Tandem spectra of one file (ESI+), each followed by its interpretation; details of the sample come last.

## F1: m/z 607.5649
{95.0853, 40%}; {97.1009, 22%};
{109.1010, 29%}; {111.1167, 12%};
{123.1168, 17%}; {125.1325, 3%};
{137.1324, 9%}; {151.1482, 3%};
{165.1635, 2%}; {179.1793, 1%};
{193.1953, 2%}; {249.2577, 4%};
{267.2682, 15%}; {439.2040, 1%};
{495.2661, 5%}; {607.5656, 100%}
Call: Composition C39H75O4+; not identified further. Class: Glycerolipids. Confidence 1.00. It comes off at 25.0 min.

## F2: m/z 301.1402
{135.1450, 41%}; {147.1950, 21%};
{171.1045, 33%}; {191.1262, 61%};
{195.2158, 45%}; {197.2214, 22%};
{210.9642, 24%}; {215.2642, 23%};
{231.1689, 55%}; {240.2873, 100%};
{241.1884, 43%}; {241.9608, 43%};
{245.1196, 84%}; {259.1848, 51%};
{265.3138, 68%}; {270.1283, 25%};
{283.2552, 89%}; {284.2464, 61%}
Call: Best ion formula, uncertain: C16H22NaO4+. It comes off at 25.0 min.

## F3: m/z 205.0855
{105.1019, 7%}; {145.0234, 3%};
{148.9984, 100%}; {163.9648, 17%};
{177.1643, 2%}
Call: Best ion formula, uncertain: C12H13O3+. This scan alone may not settle the call. Some main peaks are unassigned, so the spectrum may be mixed. It comes off at 25.1 min.

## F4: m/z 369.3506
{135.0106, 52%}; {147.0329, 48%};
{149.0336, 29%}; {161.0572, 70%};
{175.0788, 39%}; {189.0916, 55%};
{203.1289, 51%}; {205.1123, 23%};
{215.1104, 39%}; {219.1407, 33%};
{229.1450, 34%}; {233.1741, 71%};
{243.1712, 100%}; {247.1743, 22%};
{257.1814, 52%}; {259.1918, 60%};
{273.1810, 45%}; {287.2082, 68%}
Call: Composition C27H45+; not identified further. This scan alone may not settle the call. Some main peaks are unassigned, so the spectrum may be mixed. It comes off at 25.1 min.

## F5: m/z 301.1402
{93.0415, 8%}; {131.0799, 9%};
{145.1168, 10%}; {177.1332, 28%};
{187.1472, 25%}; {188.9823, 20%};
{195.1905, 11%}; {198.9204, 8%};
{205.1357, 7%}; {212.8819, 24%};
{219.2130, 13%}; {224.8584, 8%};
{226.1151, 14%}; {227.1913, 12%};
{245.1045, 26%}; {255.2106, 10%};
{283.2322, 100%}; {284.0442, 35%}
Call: Best ion formula, uncertain: C16H22NaO4+. This scan alone may not settle the call. It comes off at 25.2 min.

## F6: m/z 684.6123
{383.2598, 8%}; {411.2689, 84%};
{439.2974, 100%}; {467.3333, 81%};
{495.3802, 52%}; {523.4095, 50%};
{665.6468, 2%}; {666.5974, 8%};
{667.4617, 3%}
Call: Best ion formula, uncertain: C41H82NO6+. Some main peaks are unassigned, so the spectrum may be mixed. It comes off at 25.2 min.

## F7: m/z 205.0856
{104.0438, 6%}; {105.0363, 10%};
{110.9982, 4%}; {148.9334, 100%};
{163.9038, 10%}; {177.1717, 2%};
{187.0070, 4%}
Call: Composition C12H13O3+; not identified further. This scan alone may not settle the call. Some main peaks are unassigned, so the spectrum may be mixed. It comes off at 25.2 min.

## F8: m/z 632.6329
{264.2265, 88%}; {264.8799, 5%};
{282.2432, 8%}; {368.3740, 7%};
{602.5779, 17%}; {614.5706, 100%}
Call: Best ion formula, uncertain: C42H82NO2+. This scan alone may not settle the call. Some main peaks are unassigned, so the spectrum may be mixed. It comes off at 25.3 min.

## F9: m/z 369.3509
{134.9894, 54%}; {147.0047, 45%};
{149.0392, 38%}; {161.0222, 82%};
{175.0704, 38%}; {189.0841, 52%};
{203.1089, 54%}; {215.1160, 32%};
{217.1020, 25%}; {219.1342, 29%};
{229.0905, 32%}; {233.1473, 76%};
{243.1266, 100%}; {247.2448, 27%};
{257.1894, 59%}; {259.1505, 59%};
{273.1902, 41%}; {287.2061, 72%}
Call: Composition C27H45+; not identified further. This scan alone may not settle the call. Some main peaks are unassigned, so the spectrum may be mixed. It comes off at 25.3 min.

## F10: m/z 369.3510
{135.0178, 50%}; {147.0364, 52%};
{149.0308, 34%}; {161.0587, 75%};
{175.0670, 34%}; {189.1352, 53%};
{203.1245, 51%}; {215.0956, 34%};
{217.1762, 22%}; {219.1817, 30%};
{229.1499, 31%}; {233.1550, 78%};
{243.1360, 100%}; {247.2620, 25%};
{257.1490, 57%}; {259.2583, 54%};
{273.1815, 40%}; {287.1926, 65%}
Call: Composition C27H45+; not identified further. This scan alone may not settle the call. Some main peaks are unassigned, so the spectrum may be mixed. It comes off at 25.4 min.

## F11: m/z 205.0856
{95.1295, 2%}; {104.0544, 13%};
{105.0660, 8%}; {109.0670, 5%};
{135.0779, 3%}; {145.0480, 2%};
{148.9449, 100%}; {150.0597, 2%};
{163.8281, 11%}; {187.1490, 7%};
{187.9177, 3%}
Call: Best ion formula, uncertain: C12H13O3+. This scan alone may not settle the call. Some main peaks are unassigned, so the spectrum may be mixed. It comes off at 25.5 min.

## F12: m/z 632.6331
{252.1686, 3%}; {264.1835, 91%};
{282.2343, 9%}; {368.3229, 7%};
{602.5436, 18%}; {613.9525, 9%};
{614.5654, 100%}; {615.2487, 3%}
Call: Best ion formula, uncertain: C42H82NO2+. This ion alone may not settle the call. Some main peaks are unassigned, so the spectrum may be mixed. It comes off at 25.5 min.

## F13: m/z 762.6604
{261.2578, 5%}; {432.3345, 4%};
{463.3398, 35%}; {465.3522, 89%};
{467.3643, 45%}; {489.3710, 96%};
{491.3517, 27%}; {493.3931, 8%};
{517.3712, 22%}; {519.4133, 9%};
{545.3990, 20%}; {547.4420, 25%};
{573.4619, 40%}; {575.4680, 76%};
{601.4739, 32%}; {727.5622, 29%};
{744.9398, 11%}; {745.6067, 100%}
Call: Composition C47H88NO6+; not identified further. This scan alone may not settle the call. Some main peaks are unassigned, so the spectrum may be mixed. It comes off at 25.5 min.

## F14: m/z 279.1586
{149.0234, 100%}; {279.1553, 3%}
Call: Ion C16H23O4+, likely [M+H]+ of C16H22O4; structure open. Class: Benzene and substituted derivatives. Confidence 0.80. It comes off at 25.5 min.
Chance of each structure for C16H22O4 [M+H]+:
  Dibutyl phthalate, CCCCOC(=O)c1ccccc1C(=O)OCCCC 27%
  Diisobutyl phthalate, CC(C)COC(=O)c1ccccc1C(=O)OCC(C)C 5%
  Octyl hydrogen phthalate, CCCCCCCCOC(=O)c1ccccc1C(=O)O 5%
  not listed 63%

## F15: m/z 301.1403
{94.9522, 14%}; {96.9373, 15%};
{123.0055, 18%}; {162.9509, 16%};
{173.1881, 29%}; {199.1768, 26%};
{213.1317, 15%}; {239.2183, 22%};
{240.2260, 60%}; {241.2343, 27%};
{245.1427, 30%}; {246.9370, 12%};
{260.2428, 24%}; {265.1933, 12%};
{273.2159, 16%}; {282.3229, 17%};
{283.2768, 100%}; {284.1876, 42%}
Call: Best ion formula, uncertain: C16H22NaO4+. This scan alone may not settle the call. It comes off at 25.5 min.

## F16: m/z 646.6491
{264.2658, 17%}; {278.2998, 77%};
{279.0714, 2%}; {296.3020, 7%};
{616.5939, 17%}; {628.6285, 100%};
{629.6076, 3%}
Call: Composition C43H84NO2+; not identified further. This scan alone may not settle the call. Some main peaks are unassigned, so the spectrum may be mixed. It comes off at 25.5 min.

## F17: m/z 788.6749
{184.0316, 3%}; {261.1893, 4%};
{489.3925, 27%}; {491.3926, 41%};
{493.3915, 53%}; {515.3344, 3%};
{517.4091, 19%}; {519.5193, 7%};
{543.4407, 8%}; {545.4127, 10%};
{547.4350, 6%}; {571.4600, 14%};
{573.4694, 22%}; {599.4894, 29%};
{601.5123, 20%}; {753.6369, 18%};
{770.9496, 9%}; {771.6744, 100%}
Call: Losses from the precursor: H2O + NH3 to 753.6369. Best ion formula, uncertain: C49H90NO6+. Class: Glycerolipids. Confidence 0.86. It comes off at 25.6 min.

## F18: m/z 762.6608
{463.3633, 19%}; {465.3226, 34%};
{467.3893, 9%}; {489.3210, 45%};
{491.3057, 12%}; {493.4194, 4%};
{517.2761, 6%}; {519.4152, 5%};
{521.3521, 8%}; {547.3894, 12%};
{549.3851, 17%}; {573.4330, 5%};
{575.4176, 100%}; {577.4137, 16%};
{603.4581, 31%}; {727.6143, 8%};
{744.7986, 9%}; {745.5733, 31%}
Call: Best ion formula, uncertain: C47H88NO6+. This scan alone may not settle the call. Some main peaks are unassigned, so the spectrum may be mixed. It comes off at 25.7 min.

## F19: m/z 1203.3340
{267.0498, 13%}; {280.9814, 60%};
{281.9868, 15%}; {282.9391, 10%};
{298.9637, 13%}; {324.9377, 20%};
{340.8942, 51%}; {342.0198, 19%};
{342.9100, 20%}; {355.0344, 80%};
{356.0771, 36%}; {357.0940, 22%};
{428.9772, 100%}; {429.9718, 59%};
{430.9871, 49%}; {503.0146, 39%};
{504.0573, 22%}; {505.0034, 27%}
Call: Likely siloxane background ion. This scan alone may not settle the call. Confidence 0.93. It comes off at 25.7 min.

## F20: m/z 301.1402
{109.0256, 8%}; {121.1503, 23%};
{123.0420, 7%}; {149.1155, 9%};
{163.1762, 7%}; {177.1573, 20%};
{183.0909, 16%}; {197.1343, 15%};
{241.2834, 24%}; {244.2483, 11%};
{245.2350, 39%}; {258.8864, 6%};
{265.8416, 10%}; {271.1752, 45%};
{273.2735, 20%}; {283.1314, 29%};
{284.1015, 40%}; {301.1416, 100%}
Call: Best ion formula, uncertain: C16H22NaO4+. This scan alone may not settle the call. It comes off at 25.7 min.

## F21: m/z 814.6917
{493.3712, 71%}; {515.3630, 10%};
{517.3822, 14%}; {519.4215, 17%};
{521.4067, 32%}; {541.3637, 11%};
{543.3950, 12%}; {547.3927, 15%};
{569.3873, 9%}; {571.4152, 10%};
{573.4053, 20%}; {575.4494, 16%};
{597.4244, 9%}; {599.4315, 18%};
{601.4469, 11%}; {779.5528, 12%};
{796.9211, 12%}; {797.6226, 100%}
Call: Composition C51H92NO6+; not identified further. This scan alone may not settle the call. Some main peaks are unassigned, so the spectrum may be mixed. It comes off at 25.8 min.

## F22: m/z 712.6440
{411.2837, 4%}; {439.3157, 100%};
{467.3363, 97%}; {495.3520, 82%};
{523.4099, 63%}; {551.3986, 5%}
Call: Composition C43H86NO6+; not identified further. This scan alone may not settle the call. Some main peaks are unassigned, so the spectrum may be mixed. It comes off at 25.9 min.

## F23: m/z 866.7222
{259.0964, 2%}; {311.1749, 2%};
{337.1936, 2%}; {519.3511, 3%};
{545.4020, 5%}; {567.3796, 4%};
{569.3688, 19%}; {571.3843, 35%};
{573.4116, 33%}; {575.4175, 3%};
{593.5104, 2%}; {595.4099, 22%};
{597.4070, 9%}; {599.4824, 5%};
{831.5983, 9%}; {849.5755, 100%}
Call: Best ion formula, uncertain: C55H96NO6+. This scan alone may not settle the call. Some main peaks are unassigned, so the spectrum may be mixed. It comes off at 25.9 min.

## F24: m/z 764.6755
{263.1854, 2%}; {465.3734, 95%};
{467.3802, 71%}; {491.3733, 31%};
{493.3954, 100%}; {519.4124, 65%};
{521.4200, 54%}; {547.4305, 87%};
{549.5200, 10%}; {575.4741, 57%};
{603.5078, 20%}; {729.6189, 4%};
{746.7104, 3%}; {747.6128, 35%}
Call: Best ion formula, uncertain: C47H90NO6+. Some main peaks are unassigned, so the spectrum may be mixed. It comes off at 25.9 min.

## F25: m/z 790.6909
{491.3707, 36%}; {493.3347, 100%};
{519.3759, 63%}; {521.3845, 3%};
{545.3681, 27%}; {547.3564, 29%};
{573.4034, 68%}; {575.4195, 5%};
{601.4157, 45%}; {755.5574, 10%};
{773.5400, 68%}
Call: Best ion formula, uncertain: C49H92NO6+. This scan alone may not settle the call. Some main peaks are unassigned, so the spectrum may be mixed. It comes off at 26.0 min.

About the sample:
Instrument: LTQ Velos ETD
Sample: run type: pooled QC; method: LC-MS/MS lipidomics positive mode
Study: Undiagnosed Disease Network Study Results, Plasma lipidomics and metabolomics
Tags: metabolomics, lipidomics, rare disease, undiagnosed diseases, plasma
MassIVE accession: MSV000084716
